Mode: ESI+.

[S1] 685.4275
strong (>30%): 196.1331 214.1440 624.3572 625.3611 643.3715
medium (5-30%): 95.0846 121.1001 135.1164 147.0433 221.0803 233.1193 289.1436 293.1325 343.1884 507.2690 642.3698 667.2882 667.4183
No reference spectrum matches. No confident formula. Precursor loses H2O to 667.4183. By mass alone: 135.1164 C10H15+, 95.0846 C7H11+. RT 5.0 min.

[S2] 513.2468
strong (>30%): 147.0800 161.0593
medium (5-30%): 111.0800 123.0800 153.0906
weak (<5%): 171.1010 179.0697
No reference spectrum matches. Ranked ion formulas (unconfirmed): C29H37O8+ (score 0.83, explains 90%). Under C29H37O8+: assigned ions: 179.0697 C10H11O3+, 171.1010 C9H15O3+, 161.0593 C10H9O2+, 153.0906 C9H13O2+, 147.0800 C10H11O+, 123.0800 C8H11O+, 111.0800 C7H11O+. RT 5.1 min.

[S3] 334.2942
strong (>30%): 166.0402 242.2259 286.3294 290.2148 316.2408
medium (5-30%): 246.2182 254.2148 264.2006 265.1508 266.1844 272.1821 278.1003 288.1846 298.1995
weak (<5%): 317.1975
Ion formula probably C18H40NO4+. This scan alone may not settle the call. RT 5.2 min.

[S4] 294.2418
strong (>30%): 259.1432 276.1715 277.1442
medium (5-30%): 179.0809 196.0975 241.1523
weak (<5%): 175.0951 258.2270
Ion formula probably C18H32NO2+. This scan alone may not settle the call. Some main peaks are unassigned, so the spectrum may be mixed. RT 5.2 min.

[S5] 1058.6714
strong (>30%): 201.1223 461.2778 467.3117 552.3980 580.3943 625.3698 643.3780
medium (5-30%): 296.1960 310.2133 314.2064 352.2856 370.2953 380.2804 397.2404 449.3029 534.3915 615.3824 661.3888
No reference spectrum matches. No confident formula. RT 5.2 min.

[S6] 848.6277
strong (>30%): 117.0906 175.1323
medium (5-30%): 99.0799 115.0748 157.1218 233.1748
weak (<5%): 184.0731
[M+NH4]+ of C42H86O15, probably CC(O)COC(C)COC(C)COC(C)COC(C)COC(C)COC(C)COC(C)COC(C)COC(C)COC(C)COC(C)COC(C)COC(C)CO. Class: Organooxygen compounds. RT 5.2 min.
Ranked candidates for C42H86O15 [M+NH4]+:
  CC(O)COC(C)COC(C)COC(C)COC(C)COC(C)COC(C)COC(C)COC(C)COC(C)COC(C)COC(C)COC(C)COC(C)CO (0.78)
  other (0.22)
Peaks:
  99.0799 C6H11O+
  115.0748 C6H11O2+
  117.0906 C6H13O2+
  157.1218 C9H17O2+
  175.1323 C9H19O3+
  233.1748 C12H25O4+

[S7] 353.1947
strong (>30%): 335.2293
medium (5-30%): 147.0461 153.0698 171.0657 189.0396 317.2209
The ion is C19H29O6+. This scan alone may not settle the call. Some main peaks are unassigned, so the spectrum may be mixed. RT 5.2 min.

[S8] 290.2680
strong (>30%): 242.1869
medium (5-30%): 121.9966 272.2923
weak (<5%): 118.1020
Ion formula probably C16H36NO3+. Some main peaks are unassigned, so the spectrum may be mixed. RT 5.2 min.

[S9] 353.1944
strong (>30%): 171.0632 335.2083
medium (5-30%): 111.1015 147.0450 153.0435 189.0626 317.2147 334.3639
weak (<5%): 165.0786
The ion is C19H29O6+. This scan alone may not settle the call. Some main peaks are unassigned, so the spectrum may be mixed. RT 5.4 min.

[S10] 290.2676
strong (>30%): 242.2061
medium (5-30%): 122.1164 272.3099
Ion formula probably C16H36NO3+. This scan alone may not settle the call. Some main peaks are unassigned, so the spectrum may be mixed. RT 5.4 min.

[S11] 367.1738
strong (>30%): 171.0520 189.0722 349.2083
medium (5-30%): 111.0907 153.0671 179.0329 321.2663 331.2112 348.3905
Ion formula probably C19H27O7+. This scan alone may not settle the call. Some main peaks are unassigned, so the spectrum may be mixed. RT 5.5 min.

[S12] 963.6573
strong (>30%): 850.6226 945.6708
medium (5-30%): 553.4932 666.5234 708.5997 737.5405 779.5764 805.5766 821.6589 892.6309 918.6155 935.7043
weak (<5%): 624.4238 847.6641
Ion formula probably C48H87N10O10+. Another ion of the same compound would help confirm this. RT 5.5 min.
Peaks:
  918.6155 C47H82N8O10+•

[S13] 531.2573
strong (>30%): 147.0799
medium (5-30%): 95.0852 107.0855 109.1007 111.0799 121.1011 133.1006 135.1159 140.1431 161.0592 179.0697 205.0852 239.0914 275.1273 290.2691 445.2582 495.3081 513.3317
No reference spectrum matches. No confident formula. By mass alone: 140.1431 C9H18N+, 135.1159 C10H15+, 133.1006 C10H13+, 121.1011 C9H13+, 111.0799 C7H11O+, 109.1007 C8H13+, 107.0855 C8H11+, 95.0852 C7H11+. RT 5.5 min.

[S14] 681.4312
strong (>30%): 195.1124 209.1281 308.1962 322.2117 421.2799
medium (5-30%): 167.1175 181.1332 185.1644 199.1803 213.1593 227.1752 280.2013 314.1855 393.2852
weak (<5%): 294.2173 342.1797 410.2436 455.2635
Ion formula probably C37H57N6O6+. RT 5.5 min.
Peaks:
  167.1175 C9H15N2O+
  181.1332 C10H17N2O+
  185.1644 C10H21N2O+
  195.1124 C10H15N2O2+
  199.1803 C11H23N2O+
  209.1281 C11H17N2O2+
  213.1593 C11H21N2O2+
  227.1752 C12H23N2O2+
  280.2013 C15H26N3O2+
  294.2173 C16H28N3O2+
  308.1962 C16H26N3O3+
  314.1855 C18H24N3O2+
  322.2117 C17H28N3O3+
  342.1797 C19H24N3O3+
  393.2852 C21H37N4O3+
  421.2799 C22H37N4O4+
  455.2635 C25H35N4O4+

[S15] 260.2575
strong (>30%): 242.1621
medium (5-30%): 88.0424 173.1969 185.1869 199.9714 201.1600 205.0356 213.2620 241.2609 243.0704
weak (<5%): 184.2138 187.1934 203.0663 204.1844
Ion formula probably C15H34NO2+. This scan alone may not settle the call. Some main peaks are unassigned, so the spectrum may be mixed. RT 5.5 min.

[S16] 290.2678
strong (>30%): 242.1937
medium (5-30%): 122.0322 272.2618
Ion formula probably C16H36NO3+. This scan alone may not settle the call. Some main peaks are unassigned, so the spectrum may be mixed. RT 5.6 min.

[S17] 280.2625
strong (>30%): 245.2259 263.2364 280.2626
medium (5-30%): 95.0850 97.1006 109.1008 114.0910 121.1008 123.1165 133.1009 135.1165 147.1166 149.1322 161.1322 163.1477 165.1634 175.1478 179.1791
A weak lead: FA 18:2 amide, C18H33NO, [M+H]+. RT 5.6 min.
Peaks:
  95.0850 C7H11+
  97.1006 C7H13+
  109.1008 C8H13+
  114.0910 C6H12NO+
  121.1008 C9H13+
  123.1165 C9H15+
  133.1009 C10H13+
  135.1165 C10H15+
  147.1166 C11H15+
  149.1322 C11H17+
  163.1477 C12H19+
  165.1634 C12H21+
  179.1791 C13H23+
  245.2259 C18H29+ (loss of H2O + NH3)
  263.2364 C18H31O+ (loss of NH3)
  280.2626 C18H34NO+ precursor

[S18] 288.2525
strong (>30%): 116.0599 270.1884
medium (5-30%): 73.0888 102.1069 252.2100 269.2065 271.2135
Ion formula probably C16H34NO3+. Some main peaks are unassigned, so the spectrum may be mixed. RT 5.6 min.

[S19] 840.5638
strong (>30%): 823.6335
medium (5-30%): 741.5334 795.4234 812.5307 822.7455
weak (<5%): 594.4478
Ion formula probably C42H82NO15+. This scan alone may not settle the call. Some main peaks are unassigned, so the spectrum may be mixed. RT 5.6 min.

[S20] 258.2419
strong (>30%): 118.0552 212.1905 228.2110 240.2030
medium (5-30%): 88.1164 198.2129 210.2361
Ion formula probably C15H32NO2+. Some main peaks are unassigned, so the spectrum may be mixed. RT 5.6 min.

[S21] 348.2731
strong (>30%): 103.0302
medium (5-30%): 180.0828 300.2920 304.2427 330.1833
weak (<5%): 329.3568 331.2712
Ion formula probably C18H38NO5+. This scan alone may not settle the call. Some main peaks are unassigned, so the spectrum may be mixed. RT 5.6 min.

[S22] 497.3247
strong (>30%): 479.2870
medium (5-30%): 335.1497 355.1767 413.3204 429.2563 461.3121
Ion formula probably C31H45O5+. This scan alone may not settle the call. Some main peaks are unassigned, so the spectrum may be mixed. RT 5.6 min.

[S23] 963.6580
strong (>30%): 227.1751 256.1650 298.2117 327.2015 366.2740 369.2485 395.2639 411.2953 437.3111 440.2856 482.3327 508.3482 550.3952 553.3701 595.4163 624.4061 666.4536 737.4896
Ion C48H87N10O10+, likely [2M+H]+ of C24H43N5O5; structure open. Class: Carboxylic acids and derivatives. Another ion of the same compound would help confirm this. RT 5.7 min.
Peaks:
  227.1751 C12H23N2O2+
  256.1650 C12H22N3O3+
  298.2117 C15H28N3O3+
  366.2740 C20H36N3O3+

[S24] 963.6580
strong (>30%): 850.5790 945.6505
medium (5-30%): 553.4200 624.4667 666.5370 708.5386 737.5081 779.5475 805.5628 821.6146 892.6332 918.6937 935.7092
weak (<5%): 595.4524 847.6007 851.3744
Ion C48H87N10O10+, likely [2M+H]+ of C24H43N5O5; structure open. Another ion of the same compound would help confirm this. RT 5.7 min.
Peaks:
  821.6146 C38H81N10O9+
  847.6007 C44H79N8O8+
  850.5790 C47H76N7O7+
  945.6505 C48H85N10O9+ (loss of H2O)

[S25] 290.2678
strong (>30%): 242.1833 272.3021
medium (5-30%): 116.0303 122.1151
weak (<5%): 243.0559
Ion formula probably C16H36NO3+. This scan alone may not settle the call. Some main peaks are unassigned, so the spectrum may be mixed. RT 5.7 min.

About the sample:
Source given for the study: soil microbial community
Mass spectrometer: LTQ Orbitrap Velos Pro
Material: arid grassland soil
Treatment: dry soil, no rewetting
Time: 0 min after wet-up
Method: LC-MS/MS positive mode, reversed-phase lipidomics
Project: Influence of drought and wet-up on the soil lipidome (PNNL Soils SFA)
